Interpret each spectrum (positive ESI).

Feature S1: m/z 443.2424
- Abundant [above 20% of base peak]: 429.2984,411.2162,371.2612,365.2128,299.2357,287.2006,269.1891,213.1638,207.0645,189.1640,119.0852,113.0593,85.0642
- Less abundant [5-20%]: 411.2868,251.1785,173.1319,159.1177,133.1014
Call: Best ion formula, uncertain: C26H35O6+. Retention time: 4.2 min.
Assigned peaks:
- 85.0642: C5H9O+
- 113.0593: C6H9O2+
- 119.0852: C9H11+
- 133.1014: C10H13+
- 173.1319: C13H17+
- 189.1640: C14H21+
- 207.0645: C11H11O4+
- 213.1638: C16H21+
- 251.1785: C19H23+
- 269.1891: C19H25O+
- 287.2006: C19H27O2+
- 299.2357: C21H31O+
- 411.2162: C25H31O5+ (CH4O lost)

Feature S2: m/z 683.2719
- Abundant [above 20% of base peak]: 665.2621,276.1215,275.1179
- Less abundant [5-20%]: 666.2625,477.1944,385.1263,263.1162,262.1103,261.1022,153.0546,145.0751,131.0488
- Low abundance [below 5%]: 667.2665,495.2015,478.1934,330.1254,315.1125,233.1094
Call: Mass differences fit H2O to 665.2621. Low-mass fragments fit 153.0546 C8H9O3+, 145.0751 C9H9N2+. No formula scored well. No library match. Retention time: 4.1 min.

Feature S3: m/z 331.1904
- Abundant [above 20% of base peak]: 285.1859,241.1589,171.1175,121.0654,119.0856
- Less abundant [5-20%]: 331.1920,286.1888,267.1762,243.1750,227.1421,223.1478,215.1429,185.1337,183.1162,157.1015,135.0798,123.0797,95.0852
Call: Likely formula C20H26O4 ([M+H]+, ion C20H27O4+). Retention time: 3.9 min.
Assigned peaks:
- 95.0852: C7H11+
- 119.0856: C9H11+
- 121.0654: C8H9O+
- 135.0798: C9H11O+
- 157.1015: C12H13+
- 183.1162: C14H15+
- 215.1429: C15H19O+
- 223.1478: C17H19+
- 227.1421: C16H19O+
- 241.1589: C17H21O+ (C3H6O3 lost)
- 243.1750: C17H23O+ (C3H4O3 lost)
- 331.1920: C20H27O4+ (precursor)

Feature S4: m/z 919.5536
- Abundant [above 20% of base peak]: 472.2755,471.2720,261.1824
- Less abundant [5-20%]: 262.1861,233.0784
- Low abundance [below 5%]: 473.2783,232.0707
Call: Best ion formula, uncertain: C52H80NaO12+. Retention time: 4.3 min.
Assigned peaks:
- 233.0784: C11H14NaO4+
- 261.1824: C15H26NaO2+

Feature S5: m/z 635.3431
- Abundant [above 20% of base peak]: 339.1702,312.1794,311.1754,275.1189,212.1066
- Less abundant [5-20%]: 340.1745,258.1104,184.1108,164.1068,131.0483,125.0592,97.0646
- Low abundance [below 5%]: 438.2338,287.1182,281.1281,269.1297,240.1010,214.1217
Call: Low-mass fragments fit 164.1068 C10H14NO+, 97.0646 C6H9O+. No formula scored well. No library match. Retention time: 3.9 min.

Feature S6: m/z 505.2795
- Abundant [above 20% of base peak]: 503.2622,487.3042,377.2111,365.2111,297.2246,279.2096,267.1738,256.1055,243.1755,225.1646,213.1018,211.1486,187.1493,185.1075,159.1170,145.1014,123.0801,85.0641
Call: Low-mass fragments fit 159.1170 C12H15+, 145.1014 C11H13+. No formula scored well. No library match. Retention time: 3.9 min.

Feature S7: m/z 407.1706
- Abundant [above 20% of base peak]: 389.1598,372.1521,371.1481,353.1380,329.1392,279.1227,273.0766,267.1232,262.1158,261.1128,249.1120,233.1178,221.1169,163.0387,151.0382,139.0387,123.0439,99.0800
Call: Best ion formula, uncertain: C21H27O8+. Retention time: 4.2 min.
Assigned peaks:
- 99.0800: C6H11O+
- 123.0439: C7H7O2+
- 139.0387: C7H7O3+
- 151.0382: C8H7O3+
- 163.0387: C9H7O3+
- 221.1169: C13H17O3+
- 233.1178: C14H17O3+
- 249.1120: C14H17O4+
- 261.1128: C15H17O4+
- 267.1232: C14H19O5+
- 279.1227: C15H19O5+
- 329.1392: C19H21O5+ (C2H6O3 lost)
- 353.1380: C21H21O5+ (3 H2O lost)
- 371.1481: C21H23O6+ (2 H2O lost)
- 389.1598: C21H25O7+ (H2O lost)

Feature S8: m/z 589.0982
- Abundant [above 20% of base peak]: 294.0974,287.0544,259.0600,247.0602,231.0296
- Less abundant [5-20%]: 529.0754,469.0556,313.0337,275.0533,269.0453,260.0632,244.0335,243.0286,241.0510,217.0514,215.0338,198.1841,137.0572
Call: The ion is C30H21O13+. Class: Naphthopyrans. Retention time: 4.1 min.
Assigned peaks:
- 215.0338: C12H7O4+
- 243.0286: C13H7O5+
- 247.0602: C13H11O5+
- 259.0600: C14H11O5+
- 275.0533: C14H11O6+
- 287.0544: C15H11O6+
- 313.0337: C16H9O7+
- 529.0754: C28H17O11+ (C2H4O2 lost)
Possible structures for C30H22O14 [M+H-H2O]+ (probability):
- Xanthoepocin 130120, COC12OC1(C13OC1(OC)C(=O)c1cc4cc(C)oc(=O)c4c(O)c1C3O)C(O)c1c(cc3cc(C)oc(=O)c3c1O)C2=O 30%
- Diaporine, COC12OC1(C13OC1(OC)C(=O)c1cc4oc(C)cc(=O)c4c(O)c1C3O)C(O)c1c(cc3oc(C)cc(=O)c3c1O)C2=O 3%
- something else 67%

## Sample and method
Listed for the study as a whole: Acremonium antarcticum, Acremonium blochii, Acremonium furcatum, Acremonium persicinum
Instrument: impact HD
Preparation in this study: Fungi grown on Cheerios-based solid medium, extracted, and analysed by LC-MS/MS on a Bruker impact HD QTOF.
Medium: Cheerios-based medium
Material: fungal culture extract
Project: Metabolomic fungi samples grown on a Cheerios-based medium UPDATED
Keywords: Metabolomic, fungi, Microbes, Cheerios
